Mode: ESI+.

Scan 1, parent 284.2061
- 266.1750 57
- 266.1375 123
- 266.1007 105
- 266.0681 97
- 261.0047 34
- 252.0842 26
- 248.0549 26
- 242.9942 49
- 239.1481 999 [C10H23O6+]
- 238.0745 43
- 226.1411 37
- 224.0901 36
- 195.1218 79 [C8H19O5+]
- 179.1686 22
- 177.1120 130
- 168.0639 21
- 166.0861 23
- 163.9283 22
- 151.0959 91 [C6H15O4+]
- 150.0898 22
- 133.0854 720 [C6H13O3+]
- 107.0697 35
- 89.0592 419 [C4H9O2+]
Identity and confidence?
Likely formula C12H26O6 ([M+NH4]+, ion C12H30NO6+). Likely class: Organooxygen compounds. (p = 0.89). tR 2.0 min.
Ranked candidates for C12H26O6 [M+NH4]+: 3,6,9,12,15-Pentaoxaheptadecan-1-ol, CCOCCOCCOCCOCCOCCO: 50% | none of these: 50%

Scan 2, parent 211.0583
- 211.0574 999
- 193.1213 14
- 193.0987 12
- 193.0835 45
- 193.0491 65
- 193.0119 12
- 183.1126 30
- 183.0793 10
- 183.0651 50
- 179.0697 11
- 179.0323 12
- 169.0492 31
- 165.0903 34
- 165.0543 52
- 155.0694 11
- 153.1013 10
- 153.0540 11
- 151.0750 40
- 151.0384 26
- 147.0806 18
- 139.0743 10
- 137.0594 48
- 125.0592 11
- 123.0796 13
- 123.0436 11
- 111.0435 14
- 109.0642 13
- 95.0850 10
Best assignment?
Precursor loses CH4O to 179.0323, C2H4O2 to 151.0384, C3H2O3 to 125.0592. Small ions: 169.0492 C8H9O4+, 155.0694 C8H11O3+, 153.0540 C8H9O3+, 151.0750 C9H11O2+, 137.0594 C8H9O2+, 125.0592 C7H9O2+, 123.0796 C8H11O+, 123.0436 C7H7O2+, 111.0435 C6H7O2+, 109.0642 C7H9O+. Formula: undetermined. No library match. tR 2.0 min.

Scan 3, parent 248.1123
- 244.2177 94
- 231.0862 567 [C10H15O6+]
- 230.1535 132
- 230.1152 736
- 230.0803 335
- 230.0434 197
- 221.1232 86
- 220.1316 259
- 220.0958 260
- 213.0747 772 [C10H13O5+]
- 204.1019 165
- 202.1226 133
- 202.0856 97
- 195.0647 999 [C10H11O4+]
- 190.1214 182
- 188.1073 152
- 185.0798 210 [C9H13O4+]
- 167.0697 462 [C9H11O3+]
- 152.8484 99
- 56.9267 102
Best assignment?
Best ion formula, uncertain: C10H18NO6+. This scan alone may not settle the call. (p = 0.85). tR 2.1 min.

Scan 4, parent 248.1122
- 231.0848 653 [C10H15O6+]
- 230.1545 311
- 230.1153 638
- 230.0817 295
- 230.0473 250
- 220.1337 314
- 220.0605 163
- 213.0746 935 [C10H13O5+]
- 209.8830 87
- 206.0800 143
- 205.9502 106
- 204.1379 87
- 204.1012 163
- 202.1222 160
- 202.0875 202
- 202.0492 104
- 195.0647 999 [C10H11O4+]
- 188.1056 135
- 186.9807 84
- 186.1262 129
- 185.0805 188 [C9H13O4+]
- 177.8811 91
- 167.0697 508 [C9H11O3+]
- 153.0308 94
- 121.0648 98 [C8H9O+]
- 117.8573 85
- 96.9775 98
- 91.0174 78
Which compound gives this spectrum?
Best ion formula, uncertain: C10H18NO6+. This scan alone may not settle the call. (p = 0.85). tR 2.2 min.

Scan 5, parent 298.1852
- 280.1892 88
- 280.1532 292
- 280.1171 253
- 280.0835 303
- 266.1002 98
- 262.1432 83
- 262.1069 87
- 253.1275 853 [C10H21O7+]
- 252.1236 66
- 252.0876 100
- 238.1050 94
- 238.0698 145
- 236.0949 94
- 235.1160 408 [C10H19O6+]
- 222.0752 60
- 207.1220 999 [C9H19O5+]
- 170.0802 63
- 163.0952 64 [C7H15O4+]
- 154.0478 60
- 151.0960 85 [C6H15O4+]
- 147.0643 160 [C6H11O4+]
- 133.0854 646 [C6H13O3+]
- 131.0696 280 [C6H11O3+]
- 121.0856 284 [C5H13O3+]
- 103.9055 81
- 103.0384 589 [C4H7O3+]
- 89.0590 226 [C4H9O2+]
- 87.0436 115 [C4H7O2+]
What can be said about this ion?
Likely formula C12H24O7 ([M+NH4]+, ion C12H28NO7+). (p = 0.77). tR 2.3 min.
Ranked candidates for C12H24O7 [M+NH4]+: CCOC(=O)COCCOCCOCCOCCO: 26% | none of these: 74%

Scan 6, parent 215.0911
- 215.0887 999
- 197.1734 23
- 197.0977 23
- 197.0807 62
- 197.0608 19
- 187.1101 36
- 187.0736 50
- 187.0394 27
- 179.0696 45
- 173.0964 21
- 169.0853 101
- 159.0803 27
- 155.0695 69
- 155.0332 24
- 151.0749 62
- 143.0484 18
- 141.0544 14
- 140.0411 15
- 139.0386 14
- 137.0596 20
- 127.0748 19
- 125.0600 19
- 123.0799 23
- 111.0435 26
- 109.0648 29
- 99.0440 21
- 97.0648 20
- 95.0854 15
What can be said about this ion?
Precursor loses H2O to 197.0807, CH2O2 to 169.0853, C2H4O2 to 155.0695, CH2O2 + H2O to 151.0749. Formula candidates: C10H15O5+ 0.80. If right, neutral C10H14O5, [M+H]+. If C10H15O5+: peaks explained: 197.0807 C10H13O4+, 179.0696 C10H11O3+, 169.0853 C9H13O3+, 155.0695 C8H11O3+, 155.0332 C7H7O4+, 151.0749 C9H11O2+, 143.0484 C10H7O+, 141.0544 C7H9O3+, 139.0386 C7H7O3+, 137.0596 C8H9O2+, 127.0748 C7H11O2+, 125.0600 C7H9O2+, 123.0799 C8H11O+, 111.0435 C6H7O2+, 109.0648 C7H9O+, 99.0440 C5H7O2+, 97.0648 C6H9O+, 95.0854 C7H11+. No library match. tR 2.4 min.

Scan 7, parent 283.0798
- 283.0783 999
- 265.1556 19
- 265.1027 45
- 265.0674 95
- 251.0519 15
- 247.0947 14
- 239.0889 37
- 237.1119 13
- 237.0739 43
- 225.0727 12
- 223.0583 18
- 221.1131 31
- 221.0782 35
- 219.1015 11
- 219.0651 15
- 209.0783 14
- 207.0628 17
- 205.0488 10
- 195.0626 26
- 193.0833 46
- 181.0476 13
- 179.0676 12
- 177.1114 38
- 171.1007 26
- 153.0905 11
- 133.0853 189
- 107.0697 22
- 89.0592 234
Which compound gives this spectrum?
Precursor loses CO2 to 239.0889, CH2O2 to 237.0739. Small ions: 171.1007 C9H15O3+, 133.0853 C6H13O3+, 107.0697 C4H11O3+, 89.0592 C4H9O2+. Often a marker: 133.0853 (polyethylene glycol unit), 89.0592 (polyethylene glycol unit); isomers are possible. Formula: undetermined. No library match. tR 2.4 min.

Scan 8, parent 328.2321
- 310.1632 110
- 310.1285 36
- 310.0947 130
- 301.6783 32
- 296.0748 63
- 284.0897 36
- 283.1738 914 [C12H27O7+]
- 268.1524 39
- 239.1475 76 [C10H23O6+]
- 219.2118 32
- 214.1069 38
- 198.0429 58
- 195.1216 110 [C8H19O5+]
- 177.1117 335 [C8H17O4+]
- 176.9419 33
- 157.1376 33
- 151.0949 39
- 142.1872 31
- 133.0853 999 [C6H13O3+]
- 132.1710 33
- 122.8733 30
- 107.0700 56 [C4H11O3+]
- 99.0432 59 [C5H7O2+]
- 89.0591 722 [C4H9O2+]
- 81.0655 35
- 80.0351 31
Identity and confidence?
[M+NH4]+ of C14H30O7; best candidate, uncertain: CCOCCOCCOCCOCCOCCOCCO. Likely class: Organooxygen compounds. (p = 0.61). tR 2.4 min.
Ranked candidates for C14H30O7 [M+NH4]+: CCOCCOCCOCCOCCOCCOCCO: 61% | none of these: 39%

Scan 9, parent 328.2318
- 310.1978 20
- 310.1641 71
- 310.1276 55
- 310.0935 67
- 308.7682 24
- 302.3284 22
- 289.8185 22
- 283.1741 937 [C12H27O7+]
- 266.1029 34
- 253.1537 22
- 239.1482 105 [C10H23O6+]
- 222.1126 22
- 214.1064 40
- 212.0613 22
- 211.8554 22
- 195.1208 89
- 186.1314 22
- 185.8260 23
- 177.1116 308 [C8H17O4+]
- 155.0315 20
- 151.0957 66 [C6H15O4+]
- 133.0854 999 [C6H13O3+]
- 107.0698 78 [C4H11O3+]
- 89.0592 755 [C4H9O2+]
- 75.0892 21
Best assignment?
[M+NH4]+ of C14H30O7; best candidate, uncertain: CCOCCOCCOCCOCCOCCOCCO. Likely class: Organooxygen compounds. (p = 0.61). tR 2.4 min.
Ranked candidates for C14H30O7 [M+NH4]+: CCOCCOCCOCCOCCOCCOCCO: 61% | none of these: 39%

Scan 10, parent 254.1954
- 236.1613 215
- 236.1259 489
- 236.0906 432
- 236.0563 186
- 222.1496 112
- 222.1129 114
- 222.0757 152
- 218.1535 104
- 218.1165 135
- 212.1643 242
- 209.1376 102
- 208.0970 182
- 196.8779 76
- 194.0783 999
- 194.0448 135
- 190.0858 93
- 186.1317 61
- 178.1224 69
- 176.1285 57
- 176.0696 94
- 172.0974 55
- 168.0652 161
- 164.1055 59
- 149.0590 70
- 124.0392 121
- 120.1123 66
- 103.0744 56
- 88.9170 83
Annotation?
Best ion formula, uncertain: C11H28NO5+. This scan alone may not settle the call. tR 2.6 min.

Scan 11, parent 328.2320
- 284.1775 45
- 283.1742 863 [C12H27O7+]
- 239.1480 113 [C10H23O6+]
- 221.1365 21
- 195.1221 93 [C8H19O5+]
- 177.1115 345 [C8H17O4+]
- 151.0961 43 [C6H15O4+]
- 134.0887 27
- 133.0854 999 [C6H13O3+]
- 107.0698 69 [C4H11O3+]
- 98.9836 31
- 89.0592 699 [C4H9O2+]
Which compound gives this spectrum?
[M+NH4]+ of C14H30O7; best candidate, uncertain: CCOCCOCCOCCOCCOCCOCCO. Likely class: Organooxygen compounds. (p = 0.62). tR 2.6 min.
Ranked candidates for C14H30O7 [M+NH4]+: CCOCCOCCOCCOCCOCCOCCO: 62% | none of these: 38%

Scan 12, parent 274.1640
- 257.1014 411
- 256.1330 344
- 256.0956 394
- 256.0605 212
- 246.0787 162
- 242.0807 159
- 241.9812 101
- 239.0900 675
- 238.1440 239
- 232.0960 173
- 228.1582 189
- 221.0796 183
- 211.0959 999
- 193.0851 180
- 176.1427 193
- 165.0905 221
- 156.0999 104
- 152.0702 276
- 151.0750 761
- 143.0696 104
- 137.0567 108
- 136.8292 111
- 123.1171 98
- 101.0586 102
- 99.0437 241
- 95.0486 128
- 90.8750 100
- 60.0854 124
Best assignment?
Best ion formula, uncertain: C13H24NO5+. The call may need more than this one scan. tR 2.9 min.

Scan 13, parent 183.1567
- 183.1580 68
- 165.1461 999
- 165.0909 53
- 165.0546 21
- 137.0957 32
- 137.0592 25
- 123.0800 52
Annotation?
Precursor loses H2O to 165.1461. Formula: undetermined. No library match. tR 2.9 min.

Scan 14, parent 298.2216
- 298.2216 48 [C13H32NO6+ (precursor)]
- 280.1896 45
- 280.1489 74
- 280.1165 94
- 280.0842 80
- 266.1005 38
- 266.0661 46
- 262.1422 30
- 262.1082 28
- 253.1637 999 [C11H25O6+]
- 252.1230 32
- 252.0873 27
- 238.0707 29
- 225.0736 23
- 220.0961 24
- 209.1374 69 [C9H21O5+]
- 184.1323 31
- 177.1115 144
- 165.1119 61 [C7H17O4+]
- 154.0847 23
- 151.0954 32
- 147.1010 435 [C7H15O3+]
- 133.0854 531 [C6H13O3+]
- 117.0538 44 [C5H9O3+]
- 103.0749 657 [C5H11O2+]
- 99.0437 29
- 89.0592 309 [C4H9O2+]
- 59.0490 72 [C3H7O+]
Annotation?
Likely formula C13H28O6 ([M+NH4]+, ion C13H32NO6+). Likely class: Organooxygen compounds. (p = 0.89). tR 3.0 min.

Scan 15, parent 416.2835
- 371.2258 196 [C16H35O9+]
- 327.1993 48 [C14H31O8+]
- 283.1749 43
- 239.1474 31
- 221.1379 36
- 177.1115 303 [C8H17O4+]
- 133.0854 999 [C6H13O3+]
- 131.0699 27
- 107.0695 70 [C4H11O3+]
- 89.0591 679 [C4H9O2+]
- 87.0434 27
Annotation?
Likely formula C18H38O9 ([M+NH4]+, ion C18H42NO9+). Likely class: Organooxygen compounds. (p = 0.84). tR 3.1 min.
Ranked candidates for C18H38O9 [M+NH4]+: 3,6,9,12,15,18,21,24-octaoxahexacosan-1-ol, CCOCCOCCOCCOCCOCCOCCOCCOCCO: 41% | none of these: 59%

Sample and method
Source given for the study: environmental samples
Acquired on: LTQ Orbitrap Elite
Sample metadata: material: sea spray aerosol on filter
Title: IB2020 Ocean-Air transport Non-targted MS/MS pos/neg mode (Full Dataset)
